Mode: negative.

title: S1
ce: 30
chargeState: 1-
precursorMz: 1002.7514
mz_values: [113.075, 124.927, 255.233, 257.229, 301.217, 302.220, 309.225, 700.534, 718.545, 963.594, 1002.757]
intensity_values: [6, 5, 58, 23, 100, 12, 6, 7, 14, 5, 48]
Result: Tentative composition C59H105NO9P-. This scan alone may not settle the call. Confidence 0.84. Retention 18.9 min.
Structure candidates for C59H106NO9P [M-H]-, most likely first: 0.13 CCC=CCC=CCC=CCC=CCC=CCCCC(=O)OCC(COP(=O)(O)OCCNC(=O)CCCCC)OC(=O)CCCCCCCCCCCCCCCCCCCCCCCCCCC; 0.05 CCC=CCC=CCC=CCC=CCC=CCCCC(=O)OCC(COP(=O)(O)OCCNC(=O)CCCCCCC)OC(=O)CCCCCCCCCCCCCCCCCCCCCCCCC; 0.03 CCCCCC=CCC=CCC=CCC=CCCCC(=O)NCCOP(=O)(O)OCC(COC(=O)CCCCCCCCCCCCCCC)OC(=O)CCCCCCCC=CCCCCCCCC; 0.03 CCC=CCC=CCC=CCC=CCC=CCCCC(=O)OC(COC(=O)CCCCCCCCCCCCCCC)COP(=O)(O)OCCNC(=O)CCCCCCCCCCCCCCCCC; 0.03 CCC=CCC=CCC=CCC=CCC=CCCCC(=O)OCC(COP(=O)(O)OCCNC(=O)CCCCCCCCC)OC(=O)CCCCCCCCCCCCCCCCCCCCCCC; 0.73 none of these
Annotated peaks: 255.233 C16H31O2-; 301.217 C20H29O2-; 1002.757 C59H105NO9P- precursor

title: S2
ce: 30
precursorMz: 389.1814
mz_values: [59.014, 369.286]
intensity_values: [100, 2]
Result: Ion formula C18H29O9-; adduct and structure open. Confidence 0.91. The spectrum may be mixed. Retention 18.9 min.
Annotated peaks: 59.014 C2H3O2-

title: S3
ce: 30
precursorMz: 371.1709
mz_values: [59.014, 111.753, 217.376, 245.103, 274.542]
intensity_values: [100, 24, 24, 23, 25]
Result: Ion formula C18H27O8-; adduct and structure open. This scan alone may not settle the call. Confidence 0.97. The spectrum may be mixed. Retention 18.9 min.
Annotated peaks: 59.014 C2H3O2-; 245.103 C11H17O6-

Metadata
Source: Caenorhabditis elegans
Mass spectrometer: Thermo Orbitrap ID-X Tribrid
Material: whole worms (day 1 adults)
Method: negative mode lipidomics, C18
Time: day 1 adult
Genotype: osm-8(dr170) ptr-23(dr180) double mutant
Medium: NGM plates with OP50, 51 mM NaCl
Run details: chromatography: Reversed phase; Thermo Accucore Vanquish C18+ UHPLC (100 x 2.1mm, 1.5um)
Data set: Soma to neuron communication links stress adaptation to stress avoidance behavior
